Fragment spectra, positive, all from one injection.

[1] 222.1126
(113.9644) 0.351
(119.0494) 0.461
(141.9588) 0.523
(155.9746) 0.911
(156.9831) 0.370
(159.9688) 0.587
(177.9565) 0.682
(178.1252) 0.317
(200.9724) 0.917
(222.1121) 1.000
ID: Composition C12H16NO3+; not identified further. A better scan would help confirm this. Much of the strong signal is not assigned to this ion. Retention time: 3.3 min.

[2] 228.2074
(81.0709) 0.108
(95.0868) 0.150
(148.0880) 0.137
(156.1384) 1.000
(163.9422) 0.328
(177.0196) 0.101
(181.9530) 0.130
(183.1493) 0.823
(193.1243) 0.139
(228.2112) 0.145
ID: Best ion formula, uncertain: C12H26N3O+. This spectrum alone may not be enough to confirm it. Retention time: 3.3 min.
Peak assignments: 183.1493 C10H19N2O+ (C2H7N lost); 156.1384 C9H18NO+ (C3H8N2 lost); 81.0709 C6H9+

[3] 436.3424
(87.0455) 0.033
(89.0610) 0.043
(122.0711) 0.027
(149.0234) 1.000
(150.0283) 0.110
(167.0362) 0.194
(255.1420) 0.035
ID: C26H46NO4+; most likely C26H42O4 as [M+NH4]+. No structure assigned. Likely class: Benzene and substituted derivatives. Retention time: 3.3 min.
Ranked candidates for C26H42O4 [M+NH4]+: Dinonyl phthalate, CCCCCCCCCOC(=O)c1ccccc1C(=O)OCCCCCCCCC, p=10%; dinonan-2-yl benzene-1,3-dicarboxylate, CCCCCCCC(C)OC(=O)c1cccc(C(=O)OC(C)CCCCCCC)c1, p=3%; Di(2,6-dimethyl-4-heptyl) phthalate, CC(C)CC(CC(C)C)OC(=O)c1ccccc1C(=O)OC(CC(C)C)CC(C)C, p=3%; something else, p=84%
Peak assignments: 149.0234 C8H5O3+

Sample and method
Source given for the study: environmental samples
MS platform: Q Exactive
Study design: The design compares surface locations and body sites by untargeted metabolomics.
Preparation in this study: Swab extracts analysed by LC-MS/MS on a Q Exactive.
Area: Driver
Material: car surface swab
Project: MS Human habitat Group 3
Accession: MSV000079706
